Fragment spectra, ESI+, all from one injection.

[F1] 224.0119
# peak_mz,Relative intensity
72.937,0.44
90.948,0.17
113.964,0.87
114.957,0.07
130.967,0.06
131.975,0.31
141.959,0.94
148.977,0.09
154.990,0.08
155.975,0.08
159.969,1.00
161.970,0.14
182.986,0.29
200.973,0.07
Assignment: Reads as inorganic or metal-containing ion. Retention time: 4.8 min.

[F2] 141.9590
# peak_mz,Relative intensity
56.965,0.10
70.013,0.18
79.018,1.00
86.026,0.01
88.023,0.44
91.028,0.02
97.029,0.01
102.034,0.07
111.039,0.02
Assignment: Formula: undetermined. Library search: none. Retention time: 4.8 min.

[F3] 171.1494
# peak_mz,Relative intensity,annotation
72.045,0.54,C3H6NO+
72.937,0.13,
83.086,0.12,C6H11+
84.045,0.31,C4H6NO+
86.097,0.18,C5H12N+
88.953,0.13,
89.071,0.84,C3H9N2O+
125.961,0.10,
130.050,0.41,
130.967,0.21,
148.977,0.56,
149.941,0.17,
150.014,0.10,
171.149,1.00,C9H19N2O+ precursor
Assignment: Tentative composition C9H19N2O+. Retention time: 4.8 min.
Candidates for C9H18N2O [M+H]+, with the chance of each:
3-Cyclohexyl-1,1-dimethylurea, CN(C)C(=O)NC1CCCCC1 (0.38)
none of these (0.62)

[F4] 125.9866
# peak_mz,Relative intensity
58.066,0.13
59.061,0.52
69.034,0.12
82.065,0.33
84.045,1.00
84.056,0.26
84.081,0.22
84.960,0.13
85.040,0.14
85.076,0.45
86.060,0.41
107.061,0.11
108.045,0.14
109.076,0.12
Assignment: Formula: undetermined. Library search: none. Retention time: 4.9 min.

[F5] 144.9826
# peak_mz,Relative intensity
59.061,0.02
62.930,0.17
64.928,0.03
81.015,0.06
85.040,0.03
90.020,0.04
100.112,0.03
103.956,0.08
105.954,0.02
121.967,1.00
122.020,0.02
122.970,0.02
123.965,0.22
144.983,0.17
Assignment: Reads as inorganic or metal-containing ion. Retention time: 4.9 min.

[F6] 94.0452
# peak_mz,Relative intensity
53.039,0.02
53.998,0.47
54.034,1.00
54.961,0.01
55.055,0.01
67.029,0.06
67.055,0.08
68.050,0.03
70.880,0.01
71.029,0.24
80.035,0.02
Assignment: Formula: undetermined. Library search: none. Retention time: 4.9 min.

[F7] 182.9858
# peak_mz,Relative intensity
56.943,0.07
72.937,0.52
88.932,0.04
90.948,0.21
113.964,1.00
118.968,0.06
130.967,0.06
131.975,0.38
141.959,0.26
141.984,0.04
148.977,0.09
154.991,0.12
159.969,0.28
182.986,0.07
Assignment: Reads as inorganic or metal-containing ion. Retention time: 4.9 min.

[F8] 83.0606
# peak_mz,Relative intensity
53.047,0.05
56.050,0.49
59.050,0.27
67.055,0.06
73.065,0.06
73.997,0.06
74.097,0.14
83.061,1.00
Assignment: C4H7N2+; most likely C4H6N2 as [M+H]+. No structure assigned. Retention time: 4.9 min.

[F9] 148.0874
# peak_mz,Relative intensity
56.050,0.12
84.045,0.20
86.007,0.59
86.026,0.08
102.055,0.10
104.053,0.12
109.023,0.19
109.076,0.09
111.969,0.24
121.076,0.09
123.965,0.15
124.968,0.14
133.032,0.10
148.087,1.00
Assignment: Tentative composition C8H10N3+. This spectrum alone may not be enough to confirm it. Some main peaks are unassigned, so the spectrum may be mixed. Retention time: 4.9 min.

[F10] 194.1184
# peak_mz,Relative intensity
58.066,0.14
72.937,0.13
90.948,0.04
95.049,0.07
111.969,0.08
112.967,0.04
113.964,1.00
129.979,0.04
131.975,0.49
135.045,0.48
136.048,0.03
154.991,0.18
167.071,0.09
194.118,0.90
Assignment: Tentative composition C11H16NO2+. Some main peaks are unassigned, so the spectrum may be mixed. Retention time: 5.0 min.

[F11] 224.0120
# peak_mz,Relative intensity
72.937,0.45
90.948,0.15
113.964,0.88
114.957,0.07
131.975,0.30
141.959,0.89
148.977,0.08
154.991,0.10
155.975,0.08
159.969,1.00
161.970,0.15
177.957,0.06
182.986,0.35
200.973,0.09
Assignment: Reads as inorganic or metal-containing ion. Retention time: 5.0 min.

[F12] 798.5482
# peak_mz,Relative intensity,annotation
60.045,0.11,C2H6NO+
67.055,0.13,C5H7+
69.070,0.10,C5H9+
81.070,0.19,C6H9+
83.086,0.09,C6H11+
95.086,0.19,C7H11+
97.101,0.09,C7H13+
109.101,0.10,C8H13+
184.074,0.43,C5H15NO4P+
308.296,0.13,C20H38NO+
326.306,0.23,C20H40NO2+
520.511,0.09,C34H66NO2+
538.522,1.00,C34H68NO3+
539.525,0.38,
Assignment: A weak lead: PI-Cer 34:0;O3, C40H80NO12P, [M+H]+. Retention time: 5.0 min.

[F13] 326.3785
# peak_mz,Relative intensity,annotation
57.070,0.04,C4H9+
69.070,0.02,C5H9+
80.948,0.01,
81.070,0.01,
83.086,0.01,C6H11+
95.016,0.02,
95.086,0.01,
97.101,0.01,C7H13+
186.222,0.09,C12H28N+
230.869,0.01,
262.878,0.01,
280.888,0.01,
310.311,0.10,
326.378,1.00,C22H48N+ precursor
Assignment: Tentative composition C22H48N+. Retention time: 5.0 min.

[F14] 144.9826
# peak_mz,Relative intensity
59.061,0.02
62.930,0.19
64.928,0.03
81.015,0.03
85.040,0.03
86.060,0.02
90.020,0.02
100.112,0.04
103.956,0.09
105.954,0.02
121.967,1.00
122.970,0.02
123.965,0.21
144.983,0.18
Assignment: Reads as inorganic or metal-containing ion. Retention time: 5.0 min.

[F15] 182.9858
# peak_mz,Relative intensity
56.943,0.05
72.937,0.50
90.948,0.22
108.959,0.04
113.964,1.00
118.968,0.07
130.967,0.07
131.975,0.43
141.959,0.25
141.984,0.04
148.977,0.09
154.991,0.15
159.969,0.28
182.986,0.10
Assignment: Reads as inorganic or metal-containing ion. Retention time: 5.1 min.

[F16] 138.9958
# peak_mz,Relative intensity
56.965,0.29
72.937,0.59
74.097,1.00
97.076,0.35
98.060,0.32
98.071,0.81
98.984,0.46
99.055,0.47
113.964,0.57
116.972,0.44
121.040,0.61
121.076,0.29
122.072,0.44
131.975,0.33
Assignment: Formula: undetermined. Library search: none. Retention time: 5.1 min.

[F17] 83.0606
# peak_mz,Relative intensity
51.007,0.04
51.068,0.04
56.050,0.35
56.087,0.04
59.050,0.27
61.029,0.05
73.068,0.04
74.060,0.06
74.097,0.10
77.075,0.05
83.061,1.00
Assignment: [M+H]+ of C4H6N2; best candidate, uncertain: Fomepizole, Cc1cn[nH]c1. Retention time: 5.1 min.

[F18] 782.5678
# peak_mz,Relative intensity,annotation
57.070,0.05,C4H9+
67.055,0.04,C5H7+
69.070,0.06,C5H9+
71.086,0.04,C5H11+
81.070,0.07,C6H9+
83.086,0.07,C6H11+
85.101,0.04,C6H13+
86.097,0.41,C5H12N+
95.086,0.10,C7H11+
109.101,0.07,C8H13+
146.982,1.00,C2H5NaO4P+
184.074,0.31,
524.506,0.15,C33H66NO3+
599.501,0.07,C37H68NaO4+
Assignment: C42H82NNaO8P+; most likely C42H82NO8P as [M+Na]+. No structure assigned. Retention time: 5.1 min.

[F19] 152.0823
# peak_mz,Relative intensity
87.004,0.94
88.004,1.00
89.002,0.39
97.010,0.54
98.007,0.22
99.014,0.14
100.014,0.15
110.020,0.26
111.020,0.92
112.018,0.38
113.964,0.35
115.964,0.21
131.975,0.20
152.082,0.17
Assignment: Tentative composition C7H10N3O+. This spectrum alone may not be enough to confirm it. Some main peaks are unassigned, so the spectrum may be mixed. Retention time: 5.1 min.

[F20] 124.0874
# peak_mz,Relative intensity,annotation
80.050,0.01,C5H6N+
82.065,0.01,C5H8N+
83.061,0.06,C4H7N2+
84.045,0.06,
84.056,0.02,C3H6N3+
84.081,0.01,C5H10N+
96.044,0.02,
97.076,0.01,C5H9N2+
107.061,0.06,C6H7N2+
124.087,1.00,C6H10N3+ precursor
Assignment: Ion formula C6H10N3+; adduct and structure open. Retention time: 5.1 min.

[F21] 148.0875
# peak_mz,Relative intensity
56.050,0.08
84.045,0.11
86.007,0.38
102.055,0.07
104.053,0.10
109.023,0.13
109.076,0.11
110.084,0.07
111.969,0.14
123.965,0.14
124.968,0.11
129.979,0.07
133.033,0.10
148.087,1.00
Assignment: Tentative composition C8H10N3+. This spectrum alone may not be enough to confirm it. Retention time: 5.1 min.

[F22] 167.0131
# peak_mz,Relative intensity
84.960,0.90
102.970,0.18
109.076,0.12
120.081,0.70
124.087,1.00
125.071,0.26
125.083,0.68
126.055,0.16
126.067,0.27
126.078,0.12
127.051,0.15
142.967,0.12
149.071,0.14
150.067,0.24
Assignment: Reads as inorganic or metal-containing ion. This scan alone may not settle the call. Retention time: 5.2 min.

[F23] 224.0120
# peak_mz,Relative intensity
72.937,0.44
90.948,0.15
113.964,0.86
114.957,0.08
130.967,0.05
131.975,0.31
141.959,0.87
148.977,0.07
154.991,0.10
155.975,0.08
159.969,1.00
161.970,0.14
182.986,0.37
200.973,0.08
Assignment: Reads as inorganic or metal-containing ion. Retention time: 5.2 min.

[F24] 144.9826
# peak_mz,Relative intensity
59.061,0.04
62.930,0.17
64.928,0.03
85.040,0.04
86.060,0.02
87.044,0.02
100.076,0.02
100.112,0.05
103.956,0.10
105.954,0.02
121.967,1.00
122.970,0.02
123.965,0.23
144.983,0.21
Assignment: Reads as inorganic or metal-containing ion. Retention time: 5.2 min.

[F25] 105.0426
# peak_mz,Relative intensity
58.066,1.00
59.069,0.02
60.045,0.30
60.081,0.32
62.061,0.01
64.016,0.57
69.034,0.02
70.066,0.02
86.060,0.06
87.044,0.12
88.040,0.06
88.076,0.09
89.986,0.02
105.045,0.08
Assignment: Ion formula C4H6N2Na+; adduct and structure open. Another ion of the same compound would help confirm this. Retention time: 5.2 min.

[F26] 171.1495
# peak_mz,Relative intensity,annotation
72.045,0.57,C3H6NO+
72.937,0.07,
83.086,0.12,C6H11+
84.045,0.46,C4H6NO+
86.097,0.29,C5H12N+
89.071,0.93,C3H9N2O+
112.076,0.06,C6H10NO+
130.050,0.58,
130.087,0.08,
130.967,0.16,
132.103,0.08,
148.977,0.25,
149.941,0.07,
171.150,1.00,C9H19N2O+ precursor
Assignment: C9H19N2O+; most likely C9H18N2O as [M+H]+. No structure assigned. Retention time: 5.2 min.
Candidates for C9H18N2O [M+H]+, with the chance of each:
3-Cyclohexyl-1,1-dimethylurea, CN(C)C(=O)NC1CCCCC1 (0.43)
none of these (0.57)

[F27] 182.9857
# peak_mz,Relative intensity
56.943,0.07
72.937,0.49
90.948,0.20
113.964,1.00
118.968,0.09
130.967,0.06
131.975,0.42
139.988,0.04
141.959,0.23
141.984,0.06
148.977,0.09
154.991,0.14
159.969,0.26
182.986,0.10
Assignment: Reads as inorganic or metal-containing ion. Retention time: 5.2 min.

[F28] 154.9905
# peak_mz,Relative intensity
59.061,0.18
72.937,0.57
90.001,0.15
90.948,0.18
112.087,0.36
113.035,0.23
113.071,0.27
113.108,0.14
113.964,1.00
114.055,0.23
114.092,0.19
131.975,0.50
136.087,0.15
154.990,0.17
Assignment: Likely iron adduct ion: FeC4H7N2O+. Retention time: 5.3 min.

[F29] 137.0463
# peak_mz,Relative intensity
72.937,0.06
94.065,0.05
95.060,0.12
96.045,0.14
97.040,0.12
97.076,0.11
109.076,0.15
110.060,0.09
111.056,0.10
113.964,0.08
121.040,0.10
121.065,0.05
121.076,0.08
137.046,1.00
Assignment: Tentative composition C5H5N4O+. Retention time: 5.3 min.

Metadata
MS platform: Q-Exactive
Run type: blank
Study: ApoEKO IHC mousegut
Repository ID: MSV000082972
